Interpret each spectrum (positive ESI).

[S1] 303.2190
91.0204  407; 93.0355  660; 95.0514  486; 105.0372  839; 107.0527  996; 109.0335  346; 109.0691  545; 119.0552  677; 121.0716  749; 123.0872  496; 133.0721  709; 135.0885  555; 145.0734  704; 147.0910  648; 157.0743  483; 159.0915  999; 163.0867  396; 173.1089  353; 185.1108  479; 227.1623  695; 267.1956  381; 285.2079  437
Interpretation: Losses from the precursor: H2O to 285.2079. Retention 150 s.

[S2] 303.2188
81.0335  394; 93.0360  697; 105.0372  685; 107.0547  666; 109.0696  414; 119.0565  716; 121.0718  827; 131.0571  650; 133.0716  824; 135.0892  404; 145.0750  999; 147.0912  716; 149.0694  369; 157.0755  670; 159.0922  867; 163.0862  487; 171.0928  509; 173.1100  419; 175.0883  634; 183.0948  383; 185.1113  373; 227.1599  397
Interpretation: Low-mass fragments fit 157.0755 C10H9N2+, 81.0335 C5H5O+. Retention 154 s.

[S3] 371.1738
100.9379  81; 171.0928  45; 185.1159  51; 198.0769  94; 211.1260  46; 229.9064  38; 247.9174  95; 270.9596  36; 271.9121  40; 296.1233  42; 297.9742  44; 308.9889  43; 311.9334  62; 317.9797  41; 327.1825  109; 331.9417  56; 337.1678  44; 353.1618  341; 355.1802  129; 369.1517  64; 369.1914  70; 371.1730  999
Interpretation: Losses from the precursor: H2O to 353.1618, CO2 to 327.1825. Retention 158 s.

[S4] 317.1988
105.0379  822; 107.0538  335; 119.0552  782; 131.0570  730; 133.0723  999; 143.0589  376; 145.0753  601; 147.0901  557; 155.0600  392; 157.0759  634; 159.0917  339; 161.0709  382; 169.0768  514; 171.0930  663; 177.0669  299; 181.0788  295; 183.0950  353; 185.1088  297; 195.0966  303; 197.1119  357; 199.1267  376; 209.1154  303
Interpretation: Low-mass fragments fit 157.0759 C10H9N2+. Retention 159 s.

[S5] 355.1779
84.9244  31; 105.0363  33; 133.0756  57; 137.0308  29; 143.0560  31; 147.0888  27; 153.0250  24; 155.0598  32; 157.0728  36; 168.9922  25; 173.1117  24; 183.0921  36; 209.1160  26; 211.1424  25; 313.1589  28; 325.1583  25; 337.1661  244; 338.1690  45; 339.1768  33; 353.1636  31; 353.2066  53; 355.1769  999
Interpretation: Losses from the precursor: H2O to 337.1661. Tentative formulas, best first: C19H23N4O3+ (46% of fragment height). Retention 166 s.

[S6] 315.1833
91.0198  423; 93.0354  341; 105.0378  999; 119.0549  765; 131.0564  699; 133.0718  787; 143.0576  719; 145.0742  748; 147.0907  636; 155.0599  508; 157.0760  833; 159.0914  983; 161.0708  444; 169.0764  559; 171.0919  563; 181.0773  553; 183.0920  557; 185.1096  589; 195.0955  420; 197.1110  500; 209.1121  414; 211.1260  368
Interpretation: Low-mass fragments fit 171.0919 C11H11N2+, 169.0764 C11H9N2+, 157.0760 C10H9N2+. Retention 167 s.

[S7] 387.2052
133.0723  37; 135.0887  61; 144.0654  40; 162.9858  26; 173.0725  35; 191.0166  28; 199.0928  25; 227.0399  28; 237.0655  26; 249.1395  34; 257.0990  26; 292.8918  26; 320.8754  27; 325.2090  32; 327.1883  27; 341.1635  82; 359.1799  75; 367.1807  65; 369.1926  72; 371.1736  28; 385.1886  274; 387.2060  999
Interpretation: Losses from the precursor: C2H6O to 341.1635. Low-mass fragments fit 144.0654 C6H10NO3+. Retention 170 s.

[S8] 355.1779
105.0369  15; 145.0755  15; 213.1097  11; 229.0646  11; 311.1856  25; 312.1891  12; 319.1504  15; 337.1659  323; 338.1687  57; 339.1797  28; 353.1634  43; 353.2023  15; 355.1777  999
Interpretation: Losses from the precursor: H2O to 337.1659. Tentative formulas, best first: C19H23N4O3+ (36% of fragment height). Retention 171 s.

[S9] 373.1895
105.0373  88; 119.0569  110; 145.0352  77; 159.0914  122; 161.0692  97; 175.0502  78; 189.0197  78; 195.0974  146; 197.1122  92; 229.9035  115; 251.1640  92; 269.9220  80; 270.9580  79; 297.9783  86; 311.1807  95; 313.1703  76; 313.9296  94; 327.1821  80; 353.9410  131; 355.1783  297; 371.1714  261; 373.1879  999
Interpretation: Losses from the precursor: H2O to 355.1783. Retention 172 s.

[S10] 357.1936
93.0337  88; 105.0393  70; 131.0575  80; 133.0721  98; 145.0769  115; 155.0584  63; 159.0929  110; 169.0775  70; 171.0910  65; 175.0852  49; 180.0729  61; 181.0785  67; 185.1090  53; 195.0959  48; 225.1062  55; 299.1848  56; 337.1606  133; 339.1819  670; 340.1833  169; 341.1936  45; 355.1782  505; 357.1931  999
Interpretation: Losses from the precursor: H2O to 339.1819. Low-mass fragments fit 171.0910 C11H11N2+, 93.0337 C6H5O+. Retention 175 s.

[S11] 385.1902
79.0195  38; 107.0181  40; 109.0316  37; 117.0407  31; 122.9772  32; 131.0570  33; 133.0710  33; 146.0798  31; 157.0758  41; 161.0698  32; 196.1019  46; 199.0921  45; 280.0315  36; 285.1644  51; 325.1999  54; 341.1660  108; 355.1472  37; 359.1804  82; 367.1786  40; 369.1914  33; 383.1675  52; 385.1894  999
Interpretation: Losses from the precursor: H2O to 367.1786. Low-mass fragments fit 157.0758 C10H9N2+. Retention 175 s.

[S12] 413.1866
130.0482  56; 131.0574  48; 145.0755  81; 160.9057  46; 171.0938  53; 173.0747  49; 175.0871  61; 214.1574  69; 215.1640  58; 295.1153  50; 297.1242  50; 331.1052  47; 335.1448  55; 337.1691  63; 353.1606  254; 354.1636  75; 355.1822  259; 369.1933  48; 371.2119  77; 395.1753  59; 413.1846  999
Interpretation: Losses from the precursor: H2O to 395.1753. Low-mass fragments fit 145.0755 C9H9N2+. Retention 176 s.

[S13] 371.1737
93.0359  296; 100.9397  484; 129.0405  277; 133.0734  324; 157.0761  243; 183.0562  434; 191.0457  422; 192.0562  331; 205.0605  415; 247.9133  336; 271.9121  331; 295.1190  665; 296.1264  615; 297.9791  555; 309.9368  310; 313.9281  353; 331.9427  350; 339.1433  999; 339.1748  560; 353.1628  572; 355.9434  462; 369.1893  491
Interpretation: Losses from the precursor: H2O to 353.1628. Low-mass fragments fit 157.0761 C10H9N2+. Retention 176 s.

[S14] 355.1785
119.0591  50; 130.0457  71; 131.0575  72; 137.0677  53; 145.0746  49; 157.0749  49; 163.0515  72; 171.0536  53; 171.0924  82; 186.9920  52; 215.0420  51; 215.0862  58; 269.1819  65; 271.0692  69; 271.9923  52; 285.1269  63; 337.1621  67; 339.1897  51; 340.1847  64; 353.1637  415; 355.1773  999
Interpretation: Tentative formulas, best first: C17H28N2O4P+ (31% of fragment height). Retention 179 s.

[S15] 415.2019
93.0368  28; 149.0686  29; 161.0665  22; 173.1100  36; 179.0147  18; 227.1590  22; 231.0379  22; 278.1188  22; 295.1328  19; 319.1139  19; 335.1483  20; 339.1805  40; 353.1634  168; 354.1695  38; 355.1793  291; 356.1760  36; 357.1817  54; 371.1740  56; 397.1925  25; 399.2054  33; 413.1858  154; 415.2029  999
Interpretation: Losses from the precursor: C2H4O2 to 355.1793. Tentative formulas, best first: C18H31N4O5S+ (64% of fragment height). Retention 180 s.

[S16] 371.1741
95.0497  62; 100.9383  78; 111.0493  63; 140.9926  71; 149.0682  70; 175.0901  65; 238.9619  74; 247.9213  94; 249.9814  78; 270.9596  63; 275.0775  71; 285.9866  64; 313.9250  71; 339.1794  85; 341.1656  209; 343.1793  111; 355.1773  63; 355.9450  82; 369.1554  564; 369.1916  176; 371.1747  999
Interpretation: Losses from the precursor: CO to 343.1793. Low-mass fragments fit 95.0497 C6H7O+. Retention 181 s.

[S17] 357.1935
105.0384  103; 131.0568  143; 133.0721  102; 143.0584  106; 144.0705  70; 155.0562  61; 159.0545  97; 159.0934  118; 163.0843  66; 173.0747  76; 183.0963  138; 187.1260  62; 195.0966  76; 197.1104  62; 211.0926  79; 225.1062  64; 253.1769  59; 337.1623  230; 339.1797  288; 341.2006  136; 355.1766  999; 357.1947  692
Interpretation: Tentative formulas, best first: C19H25N4O3+ (27% of fragment height). Retention 182 s.

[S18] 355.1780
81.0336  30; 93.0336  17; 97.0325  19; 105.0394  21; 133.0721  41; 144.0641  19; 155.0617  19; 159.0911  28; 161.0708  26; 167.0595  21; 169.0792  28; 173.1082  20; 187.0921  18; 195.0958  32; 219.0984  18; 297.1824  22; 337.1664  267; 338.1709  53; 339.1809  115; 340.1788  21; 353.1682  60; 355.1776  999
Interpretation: Losses from the precursor: H2O to 337.1664. Low-mass fragments fit 93.0336 C6H5O+, 81.0336 C5H5O+. Tentative formulas, best first: C19H23N4O3+ (40% of fragment height). Retention 183 s.

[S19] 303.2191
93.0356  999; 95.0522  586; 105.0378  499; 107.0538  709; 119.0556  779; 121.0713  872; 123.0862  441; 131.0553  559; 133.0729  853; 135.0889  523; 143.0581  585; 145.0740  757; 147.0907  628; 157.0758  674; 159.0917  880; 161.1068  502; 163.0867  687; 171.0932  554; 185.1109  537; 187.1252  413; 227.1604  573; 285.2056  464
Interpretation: Low-mass fragments fit 161.1068 C10H13N2+, 157.0758 C10H9N2+. Retention 185 s.

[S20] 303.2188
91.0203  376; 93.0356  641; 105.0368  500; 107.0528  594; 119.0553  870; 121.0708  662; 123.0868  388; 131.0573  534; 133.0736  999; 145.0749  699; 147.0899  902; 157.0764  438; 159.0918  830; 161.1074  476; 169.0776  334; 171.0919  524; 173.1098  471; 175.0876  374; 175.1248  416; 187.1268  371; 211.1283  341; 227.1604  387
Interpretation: Low-mass fragments fit 171.0919 C11H11N2+, 161.1074 C10H13N2+, 157.0764 C10H9N2+. Retention 186 s.

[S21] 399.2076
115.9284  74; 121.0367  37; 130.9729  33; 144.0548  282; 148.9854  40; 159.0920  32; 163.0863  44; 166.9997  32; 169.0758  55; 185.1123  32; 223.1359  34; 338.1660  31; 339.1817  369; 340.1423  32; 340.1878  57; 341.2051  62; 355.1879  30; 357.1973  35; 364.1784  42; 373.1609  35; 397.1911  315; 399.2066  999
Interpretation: No annotation. Retention 187 s.

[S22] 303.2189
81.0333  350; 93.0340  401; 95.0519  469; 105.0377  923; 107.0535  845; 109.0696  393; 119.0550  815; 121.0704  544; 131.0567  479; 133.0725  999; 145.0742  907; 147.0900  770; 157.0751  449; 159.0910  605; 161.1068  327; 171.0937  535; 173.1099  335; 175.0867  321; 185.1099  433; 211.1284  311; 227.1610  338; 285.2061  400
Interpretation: Low-mass fragments fit 161.1068 C10H13N2+, 93.0340 C6H5O+, 81.0333 C5H5O+. Retention 188 s.

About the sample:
Species: Sarcophyton glaucum
Mass spectrometer: maXis
Preparation in this study: Dried coral extracted with dichloromethane-methanol (1:1); reverse phase C18 LC, ESI positive, maXis QTOF; technical replicates and duplicate injections; internal standard added.
Run details: method: C18 reverse phase, ESI positive, maXis; latitude and longitude as deposited: 7.70 N, 134.56 E; material: soft coral crude extract; extract: dichloromethane-methanol (1:1); strain: S. glaucum clade F
Project: Sarcophyton coral samples from Palau
